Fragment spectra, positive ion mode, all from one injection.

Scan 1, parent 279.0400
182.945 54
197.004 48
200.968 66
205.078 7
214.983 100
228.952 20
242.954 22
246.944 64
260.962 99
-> Likely inorganic or metal-containing ion. Retention 2.3 min.

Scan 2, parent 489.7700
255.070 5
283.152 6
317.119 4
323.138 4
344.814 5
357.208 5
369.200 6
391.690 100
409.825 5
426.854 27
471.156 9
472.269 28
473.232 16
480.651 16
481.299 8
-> Likely inorganic or metal-containing ion. A better scan would help confirm this. Retention 1.5 min.

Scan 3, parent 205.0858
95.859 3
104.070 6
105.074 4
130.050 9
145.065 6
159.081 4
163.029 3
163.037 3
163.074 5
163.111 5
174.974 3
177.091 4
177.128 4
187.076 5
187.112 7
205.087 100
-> Best ion formula, uncertain: C12H13O3+. Retention 2.1 min.

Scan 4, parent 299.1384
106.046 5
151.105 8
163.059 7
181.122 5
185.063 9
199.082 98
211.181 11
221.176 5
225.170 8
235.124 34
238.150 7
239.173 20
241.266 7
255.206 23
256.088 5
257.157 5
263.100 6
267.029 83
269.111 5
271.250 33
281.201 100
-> Best ion formula, uncertain: C17H19N2O3+. A better scan would help confirm this. Much of the strong signal is not assigned to this ion. Retention 2.4 min.

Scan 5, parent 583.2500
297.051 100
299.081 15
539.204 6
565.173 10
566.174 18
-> Best ion formula, uncertain: C30H40NaO10+. A better scan would help confirm this. Retention 2.4 min.

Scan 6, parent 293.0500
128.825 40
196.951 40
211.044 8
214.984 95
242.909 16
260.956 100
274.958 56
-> Likely inorganic or metal-containing ion. Retention 2.7 min.

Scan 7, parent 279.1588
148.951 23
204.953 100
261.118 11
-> Best ion formula, uncertain: C16H23O4+. A better scan would help confirm this. Much of the strong signal is not assigned to this ion. Retention 2.1 min.

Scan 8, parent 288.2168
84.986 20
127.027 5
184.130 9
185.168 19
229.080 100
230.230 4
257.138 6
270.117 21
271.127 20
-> Best ion formula, uncertain: C15H30NO4+. A better scan would help confirm this. Much of the strong signal is not assigned to this ion. Retention 3.0 min.

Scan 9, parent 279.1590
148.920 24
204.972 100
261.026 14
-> Best ion formula, uncertain: C16H23O4+. A better scan would help confirm this. Much of the strong signal is not assigned to this ion. Retention 1.7 min.

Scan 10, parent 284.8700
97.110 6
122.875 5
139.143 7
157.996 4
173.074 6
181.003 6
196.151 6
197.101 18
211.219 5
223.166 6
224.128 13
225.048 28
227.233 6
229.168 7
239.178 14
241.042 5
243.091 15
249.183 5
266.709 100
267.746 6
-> Likely inorganic or metal-containing ion. A better scan would help confirm this. Retention 1.8 min.

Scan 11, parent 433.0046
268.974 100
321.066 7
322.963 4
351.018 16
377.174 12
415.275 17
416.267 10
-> Likely salt cluster ion: C10H15O10Na6+. A better scan would help confirm this. Retention 2.8 min.

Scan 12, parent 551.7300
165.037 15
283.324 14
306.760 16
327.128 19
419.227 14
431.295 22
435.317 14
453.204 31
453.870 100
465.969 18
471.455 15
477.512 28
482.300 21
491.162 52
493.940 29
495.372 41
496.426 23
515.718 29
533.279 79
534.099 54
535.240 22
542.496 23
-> Likely inorganic or metal-containing ion. A better scan would help confirm this. Retention 2.0 min.

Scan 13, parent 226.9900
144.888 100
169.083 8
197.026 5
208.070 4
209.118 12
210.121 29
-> Likely inorganic or metal-containing ion. A better scan would help confirm this. Retention 2.8 min.

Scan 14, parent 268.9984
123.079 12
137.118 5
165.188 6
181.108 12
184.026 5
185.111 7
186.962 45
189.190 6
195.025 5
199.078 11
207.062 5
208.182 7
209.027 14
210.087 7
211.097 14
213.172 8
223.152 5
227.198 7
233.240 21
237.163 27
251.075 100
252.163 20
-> Likely salt cluster ion: C6H9O6Na4+. A better scan would help confirm this. Retention 2.9 min.

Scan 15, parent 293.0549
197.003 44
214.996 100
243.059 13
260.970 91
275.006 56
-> Likely inorganic or metal-containing ion. A better scan would help confirm this. Retention 2.3 min.

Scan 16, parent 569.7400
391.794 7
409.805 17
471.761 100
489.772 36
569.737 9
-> Likely inorganic or metal-containing ion. Retention 2.0 min.

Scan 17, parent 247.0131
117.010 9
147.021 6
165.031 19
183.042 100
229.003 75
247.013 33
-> Likely formula C5H12O7P2 ([M+H]+, ion C5H13O7P2+). Retention 2.3 min.

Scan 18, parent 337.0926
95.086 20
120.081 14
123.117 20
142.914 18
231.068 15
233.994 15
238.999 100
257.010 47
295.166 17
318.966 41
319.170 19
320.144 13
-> Low-mass fragments fit 123.117 C9H15+, 120.081 C8H10N+, 95.086 C7H11+. No formula scored well. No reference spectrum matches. Retention 2.2 min.

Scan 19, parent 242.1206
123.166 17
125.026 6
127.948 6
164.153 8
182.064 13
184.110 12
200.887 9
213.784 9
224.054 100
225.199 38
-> Best ion formula, uncertain: C12H20NO2S+. A better scan would help confirm this. Much of the strong signal is not assigned to this ion. Retention 1.8 min.

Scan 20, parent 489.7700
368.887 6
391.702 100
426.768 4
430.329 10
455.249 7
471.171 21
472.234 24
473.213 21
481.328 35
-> Likely inorganic or metal-containing ion. A better scan would help confirm this. Retention 2.1 min.

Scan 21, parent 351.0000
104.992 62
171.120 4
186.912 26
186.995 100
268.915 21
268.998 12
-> Likely salt cluster ion: C8H12O8Na5+. Retention 2.7 min.

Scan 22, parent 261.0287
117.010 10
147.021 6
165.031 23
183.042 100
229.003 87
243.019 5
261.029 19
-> Likely metal adduct ion. Retention 2.3 min.

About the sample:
Organism or sample type: Homo sapiens
Mass spectrometer: LTQ Velos ETD
Study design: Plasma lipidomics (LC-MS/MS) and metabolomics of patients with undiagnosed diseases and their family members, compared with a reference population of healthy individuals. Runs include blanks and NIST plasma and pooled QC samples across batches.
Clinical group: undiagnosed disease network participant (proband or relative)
Material: blood plasma
Method: LC-MS/MS lipidomics, positive mode
Project: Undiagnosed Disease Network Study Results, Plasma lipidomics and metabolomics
